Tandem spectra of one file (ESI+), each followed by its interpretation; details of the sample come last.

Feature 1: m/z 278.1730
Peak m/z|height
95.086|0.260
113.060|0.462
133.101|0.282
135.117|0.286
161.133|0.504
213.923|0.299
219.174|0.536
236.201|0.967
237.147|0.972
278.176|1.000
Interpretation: Low-mass fragments fit 135.117 C10H15+, 113.060 C6H9O2+, 95.086 C7H11+. RT = 481 s

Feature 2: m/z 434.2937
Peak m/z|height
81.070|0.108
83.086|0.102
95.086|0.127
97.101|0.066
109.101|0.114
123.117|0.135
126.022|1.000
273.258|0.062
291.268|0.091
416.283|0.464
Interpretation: Tentatively the lipid FA 20:1;O amide of taurine (C22H43NO5S, [M+H]+). Estimated probability 0.78. RT = 472 s.
Assigned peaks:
  81.070 = C6H9+
  83.086 = C6H11+
  95.086 = C7H11+
  97.101 = C7H13+
  109.101 = C8H13+
  123.117 = C9H15+
  126.022 = C2H8NO3S+
  273.258 = C20H33+
  291.268 = C20H35O+
  416.283 = C22H42NO4S+ loss of H2O

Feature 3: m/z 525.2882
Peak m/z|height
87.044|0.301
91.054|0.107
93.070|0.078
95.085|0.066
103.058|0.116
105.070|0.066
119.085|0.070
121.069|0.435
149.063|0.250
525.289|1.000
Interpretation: Ranked ion formulas (unconfirmed): C28H45O7S+ (score 0.85, explains 88%). If right, neutral C28H44O7S, [M+H]+. Assuming C28H45O7S+: fragment formulas: 149.063 C6H13O2S+, 121.069 C5H13OS+, 119.085 C9H11+, 105.070 C8H9+, 103.058 C5H11S+, 95.085 C7H11+, 93.070 C7H9+, 91.054 C7H7+, 87.044 C4H7O2+. RT = 570 s

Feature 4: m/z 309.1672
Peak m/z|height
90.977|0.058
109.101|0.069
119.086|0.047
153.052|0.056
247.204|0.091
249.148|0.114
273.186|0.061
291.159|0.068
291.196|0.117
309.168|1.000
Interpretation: C15H26NaO5+; most likely C15H26O5 as [M+Na]+. No structure assigned. This ion alone may not settle the call. Estimated probability 0.82. RT = 550 s.
Assigned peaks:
  109.101 = C8H13+
  119.086 = C9H11+
  153.052 = C6H10NaO3+
  249.148 = C15H21O3+ loss of H5NaO2
  309.168 = C15H26NaO5+ precursor

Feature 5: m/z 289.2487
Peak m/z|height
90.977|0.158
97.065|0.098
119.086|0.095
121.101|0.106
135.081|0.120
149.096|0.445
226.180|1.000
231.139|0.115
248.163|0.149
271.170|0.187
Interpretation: Tentative composition C15H33N2O3+. This spectrum alone may not be enough to confirm it. Estimated probability 0.53. RT = 444 s.
Assigned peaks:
  97.065 = C6H9O+
  119.086 = C9H11+
  121.101 = C9H13+
  135.081 = C9H11O+
  149.096 = C10H13O+
  226.180 = C13H24NO2+ loss of C2H9NO

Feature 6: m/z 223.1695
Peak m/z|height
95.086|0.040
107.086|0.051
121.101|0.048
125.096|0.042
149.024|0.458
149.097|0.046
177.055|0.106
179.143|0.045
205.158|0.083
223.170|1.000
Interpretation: Composition C14H23O2+; not identified further. RT = 549 s

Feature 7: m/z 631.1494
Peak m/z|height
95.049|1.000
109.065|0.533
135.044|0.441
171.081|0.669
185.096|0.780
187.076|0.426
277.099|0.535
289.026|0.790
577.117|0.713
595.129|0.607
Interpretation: Neutral losses: 2 H2O to 595.129. Low-mass fragments fit 109.065 C7H9O+, 95.049 C6H7O+. Ranked ion formulas (unconfirmed): C25H28N4NaO14+ (score 0.27, explains 100%); C20H32N4O17P+ (score 0.25, explains 100%); C31H27N4O9S+ (score 0.22, explains 100%). RT = 497 s

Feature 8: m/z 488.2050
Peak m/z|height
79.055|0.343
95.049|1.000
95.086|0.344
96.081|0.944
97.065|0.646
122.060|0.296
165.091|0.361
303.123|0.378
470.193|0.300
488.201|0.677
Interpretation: Low-mass fragments fit 165.091 C10H13O2+, 122.060 C7H8NO+, 97.065 C6H9O+, 96.081 C6H10N+, 95.086 C7H11+, 95.049 C6H7O+, 79.055 C6H7+. Ranked ion formulas (unconfirmed): C27H31NNaO6+ (score 0.35, explains 95%). RT = 467 s

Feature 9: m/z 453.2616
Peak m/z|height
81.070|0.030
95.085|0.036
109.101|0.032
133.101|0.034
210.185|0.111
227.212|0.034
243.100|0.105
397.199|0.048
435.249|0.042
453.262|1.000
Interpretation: Neutral losses: C4H8 to 397.199. Low-mass fragments fit 133.101 C10H13+, 109.101 C8H13+, 95.085 C7H11+, 81.070 C6H9+. RT = 568 s

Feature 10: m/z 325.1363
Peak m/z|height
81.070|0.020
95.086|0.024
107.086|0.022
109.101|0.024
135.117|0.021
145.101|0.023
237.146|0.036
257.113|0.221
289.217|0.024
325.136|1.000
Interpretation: Low-mass fragments fit 145.101 C11H13+, 135.117 C10H15+, 109.101 C8H13+, 107.086 C8H11+, 95.086 C7H11+, 81.070 C6H9+. RT = 557 s

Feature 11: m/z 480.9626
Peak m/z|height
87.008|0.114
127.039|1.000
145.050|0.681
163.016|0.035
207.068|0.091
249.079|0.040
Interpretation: Low-mass fragments fit 145.050 C6H9O4+, 127.039 C6H7O3+, 87.008 C3H3O3+. RT = 502 s

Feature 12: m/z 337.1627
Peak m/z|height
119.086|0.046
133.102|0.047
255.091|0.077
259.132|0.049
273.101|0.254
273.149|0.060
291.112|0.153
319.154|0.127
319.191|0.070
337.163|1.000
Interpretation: Composition C16H26NaO6+; not identified further. This ion alone may not settle the call. RT = 419 s

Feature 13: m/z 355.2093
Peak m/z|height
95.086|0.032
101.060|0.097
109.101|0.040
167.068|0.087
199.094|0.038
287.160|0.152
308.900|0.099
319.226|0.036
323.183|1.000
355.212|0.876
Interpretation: Neutral losses: CH4O to 323.183. Low-mass fragments fit 101.060 C5H9O2+. Ranked ion formulas (unconfirmed): C17H32NaO6+ (score 0.09, explains 65%). RT = 575 s

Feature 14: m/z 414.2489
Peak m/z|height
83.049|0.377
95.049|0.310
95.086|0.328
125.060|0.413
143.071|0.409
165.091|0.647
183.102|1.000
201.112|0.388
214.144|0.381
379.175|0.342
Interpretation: C21H36NO7+; most likely C21H35NO7 as [M+H]+. No structure assigned. Estimated probability 0.89. RT = 417 s.
Assigned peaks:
  83.049 = C5H7O+
  95.049 = C6H7O+
  95.086 = C7H11+
  125.060 = C7H9O2+
  143.071 = C7H11O3+
  165.091 = C10H13O2+
  183.102 = C10H15O3+
  201.112 = C10H17O4+
  214.144 = C11H20NO3+

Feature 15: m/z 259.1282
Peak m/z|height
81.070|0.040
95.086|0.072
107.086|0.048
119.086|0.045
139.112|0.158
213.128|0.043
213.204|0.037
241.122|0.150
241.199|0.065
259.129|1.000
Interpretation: Low-mass fragments fit 119.086 C9H11+, 107.086 C8H11+, 95.086 C7H11+, 81.070 C6H9+. RT = 503 s

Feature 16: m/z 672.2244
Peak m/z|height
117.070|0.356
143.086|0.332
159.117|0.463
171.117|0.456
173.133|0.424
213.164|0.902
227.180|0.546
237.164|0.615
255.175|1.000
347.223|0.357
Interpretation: Low-mass fragments fit 173.133 C13H17+, 171.117 C13H15+, 159.117 C12H15+, 143.086 C11H11+, 117.070 C9H9+. RT = 535 s

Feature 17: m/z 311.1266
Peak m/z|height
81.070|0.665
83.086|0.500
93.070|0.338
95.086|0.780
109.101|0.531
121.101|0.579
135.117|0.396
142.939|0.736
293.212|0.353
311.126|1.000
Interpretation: Low-mass fragments fit 135.117 C10H15+, 121.101 C9H13+, 109.101 C8H13+, 95.086 C7H11+, 93.070 C7H9+, 83.086 C6H11+, 81.070 C6H9+. RT = 590 s

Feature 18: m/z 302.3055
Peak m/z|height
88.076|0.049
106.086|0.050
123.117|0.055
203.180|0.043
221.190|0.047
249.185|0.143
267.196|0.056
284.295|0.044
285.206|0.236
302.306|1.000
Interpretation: Tentative composition C18H40NO2+. RT = 583 s

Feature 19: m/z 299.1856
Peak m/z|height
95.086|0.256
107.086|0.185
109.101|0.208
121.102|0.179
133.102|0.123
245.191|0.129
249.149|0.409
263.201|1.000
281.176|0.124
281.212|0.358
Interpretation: Composition C16H27O5+; not identified further. This ion alone may not settle the call. RT = 572 s

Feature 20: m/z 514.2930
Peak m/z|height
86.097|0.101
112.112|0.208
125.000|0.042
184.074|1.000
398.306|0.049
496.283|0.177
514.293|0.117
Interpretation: Tentatively the lipid LPC 18:5 (C26H44NO7P, [M+H]+). Estimated probability 0.62. RT = 556 s.
Assigned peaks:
  86.097 = C5H12N+
  112.112 = C7H14N+
  125.000 = C2H6O4P+
  184.074 = C5H15NO4P+
  496.283 = C26H43NO6P+ loss of H2O
  514.293 = C26H45NO7P+ precursor

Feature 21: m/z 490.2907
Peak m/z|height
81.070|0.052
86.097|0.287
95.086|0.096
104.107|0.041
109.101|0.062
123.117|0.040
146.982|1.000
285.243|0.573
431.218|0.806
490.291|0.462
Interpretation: Tentatively the lipid LPC 14:0 (C22H46NO7P, [M+Na]+). Estimated probability 0.66. RT = 574 s.
Assigned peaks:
  81.070 = C6H9+
  86.097 = C5H12N+
  95.086 = C7H11+
  104.107 = C5H14NO+
  109.101 = C8H13+
  146.982 = C2H5NaO4P+
  285.243 = C17H33O3+
  431.218 = C19H37NaO7P+ loss of C3H9N
  490.291 = C22H46NNaO7P+ precursor

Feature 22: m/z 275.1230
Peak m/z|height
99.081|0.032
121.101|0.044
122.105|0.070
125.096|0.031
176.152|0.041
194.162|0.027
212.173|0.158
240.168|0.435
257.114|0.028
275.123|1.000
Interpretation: Low-mass fragments fit 121.101 C9H13+, 99.081 C6H11O+. RT = 470 s

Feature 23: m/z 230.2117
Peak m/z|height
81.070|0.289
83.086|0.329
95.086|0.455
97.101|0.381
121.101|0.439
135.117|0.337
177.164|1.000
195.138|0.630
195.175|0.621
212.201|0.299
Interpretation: C13H28NO2+; most likely C13H27NO2 as [M+H]+. No structure assigned. Estimated probability 0.78. RT = 456 s.
Ranked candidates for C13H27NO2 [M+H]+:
  NC(=O)CCCCCCCCCCCCO (in silico), p=7%
  13-amino-tridecanoic acid, NCCCCCCCCCCCCC(=O)O, p=5%
  12-aminotridecanoic acid, CC(N)CCCCCCCCCCC(=O)O, p=5%
  not listed, p=83%
Assigned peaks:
  81.070 = C6H9+
  83.086 = C6H11+
  95.086 = C7H11+
  97.101 = C7H13+
  121.101 = C9H13+
  135.117 = C10H15+ loss of C3H13NO2
  177.164 = C13H21+ loss of 2 H2O + NH3
  195.175 = C13H23O+ loss of H2O + NH3
  212.201 = C13H26NO+ loss of H2O

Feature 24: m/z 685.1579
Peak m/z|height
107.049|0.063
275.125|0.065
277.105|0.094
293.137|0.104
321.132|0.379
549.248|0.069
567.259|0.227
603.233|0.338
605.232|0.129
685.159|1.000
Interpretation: Low-mass fragments fit 107.049 C7H7O+. RT = 499 s

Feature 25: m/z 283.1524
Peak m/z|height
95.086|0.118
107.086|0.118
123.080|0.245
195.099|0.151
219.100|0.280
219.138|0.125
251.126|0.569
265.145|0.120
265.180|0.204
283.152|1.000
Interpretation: C13H24NaO5+; most likely C13H24O5 as [M+Na]+. No structure assigned. Estimated probability 0.79. RT = 426 s.
Assigned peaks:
  95.086 = C7H11+
  107.086 = C8H11+
  123.080 = C8H11O+
  195.099 = C9H16NaO3+ loss of C4H8O2
  251.126 = C12H20NaO4+ loss of CH4O
  283.152 = C13H24NaO5+ precursor

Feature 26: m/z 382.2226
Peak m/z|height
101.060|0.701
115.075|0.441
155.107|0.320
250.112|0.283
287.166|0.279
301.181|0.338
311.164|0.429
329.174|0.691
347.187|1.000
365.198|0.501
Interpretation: C20H32NO6+; most likely C20H28O6 as [M+NH4]+. No structure assigned. Estimated probability 0.99. RT = 434 s.
Assigned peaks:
  101.060 = C5H9O2+
  115.075 = C6H11O2+
  155.107 = C9H15O2+
  301.181 = C19H25O3+ loss of CH7NO3
  311.164 = C20H23O3+ loss of H9NO3
  329.174 = C20H25O4+ loss of 2 H2O + NH3

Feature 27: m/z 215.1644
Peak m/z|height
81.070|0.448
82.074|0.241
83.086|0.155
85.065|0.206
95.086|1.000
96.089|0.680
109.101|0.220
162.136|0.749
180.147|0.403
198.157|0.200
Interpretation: C12H23O3+; most likely C12H22O3 as [M+H]+. No structure assigned. RT = 515 s

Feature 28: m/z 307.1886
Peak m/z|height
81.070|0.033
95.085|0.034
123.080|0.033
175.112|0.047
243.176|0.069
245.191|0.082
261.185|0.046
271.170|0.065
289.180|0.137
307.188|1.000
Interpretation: Composition C16H28NaO4+; not identified further. This ion alone may not settle the call. RT = 498 s

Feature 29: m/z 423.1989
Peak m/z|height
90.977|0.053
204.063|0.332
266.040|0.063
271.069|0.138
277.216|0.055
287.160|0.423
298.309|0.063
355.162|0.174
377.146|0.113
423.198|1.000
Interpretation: Composition C20H32NaO8+; not identified further. This ion alone may not settle the call. RT = 585 s

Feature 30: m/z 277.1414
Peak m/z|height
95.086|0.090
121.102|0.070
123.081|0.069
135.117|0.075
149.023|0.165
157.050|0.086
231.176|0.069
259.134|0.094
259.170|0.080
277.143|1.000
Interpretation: Composition C14H22NaO4+; not identified further. This ion alone may not settle the call. RT = 506 s

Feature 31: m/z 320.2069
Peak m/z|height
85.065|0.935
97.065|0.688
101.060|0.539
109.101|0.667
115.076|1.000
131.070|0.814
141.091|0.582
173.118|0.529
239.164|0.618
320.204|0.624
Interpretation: Ranked ion formulas (unconfirmed): C15H30NO6+ (score 0.86, explains 96%). Assuming C15H30NO6+: main product ions: 239.164 C14H23O3+, 173.118 C9H17O3+, 141.091 C8H13O2+, 131.070 C6H11O3+, 115.076 C6H11O2+, 109.101 C8H13+, 101.060 C5H9O2+, 97.065 C6H9O+, 85.065 C5H9O+. RT = 584 s

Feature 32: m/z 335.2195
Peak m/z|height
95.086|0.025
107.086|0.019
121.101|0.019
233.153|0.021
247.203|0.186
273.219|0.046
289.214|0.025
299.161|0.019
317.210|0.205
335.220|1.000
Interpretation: C18H32NaO4+; most likely C18H32O4 as [M+Na]+. No structure assigned. Estimated probability 0.76. RT = 578 s.
Assigned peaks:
  95.086 = C7H11+
  107.086 = C8H11+
  121.101 = C9H13+
  233.153 = C15H21O2+
  247.203 = C15H28NaO+ loss of C3H4O3
  273.219 = C17H30NaO+ loss of CH2O3
  289.214 = C17H30NaO2+ loss of CH2O2
  317.210 = C18H30NaO3+ loss of H2O
  335.220 = C18H32NaO4+ precursor

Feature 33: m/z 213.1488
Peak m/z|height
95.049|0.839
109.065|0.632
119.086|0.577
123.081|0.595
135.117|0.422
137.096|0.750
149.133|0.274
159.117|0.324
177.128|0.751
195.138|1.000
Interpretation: C12H21O3+; most likely C12H20O3 as [M+H]+. No structure assigned. Estimated probability 0.87. RT = 421 s.
Assigned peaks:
  95.049 = C6H7O+
  109.065 = C7H9O+
  119.086 = C9H11+ loss of C3H10O3
  123.081 = C8H11O+ loss of C4H10O2
  135.117 = C10H15+ loss of C2H6O3
  137.096 = C9H13O+ loss of C3H8O2
  149.133 = C11H17+ loss of CH2O2 + H2O
  159.117 = C12H15+ loss of 3 H2O
  177.128 = C12H17O+ loss of 2 H2O
  195.138 = C12H19O2+ loss of H2O

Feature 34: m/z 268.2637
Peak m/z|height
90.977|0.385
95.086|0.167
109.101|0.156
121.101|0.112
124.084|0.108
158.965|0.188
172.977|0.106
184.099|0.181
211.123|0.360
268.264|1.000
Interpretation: Tentative composition C17H34NO+. This ion alone may not settle the call. RT = 577 s

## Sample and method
Source given for the study: environmental samples
Mass spectrometer: Q Exactive
Material: surface seawater dissolved organic matter
Extract: solid phase extraction (PPL)
Setting: pier surface seawater
Project: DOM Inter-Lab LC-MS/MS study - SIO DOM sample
Keywords: DOM, LC-MS/MS, Inter-Lab comparison
Accession: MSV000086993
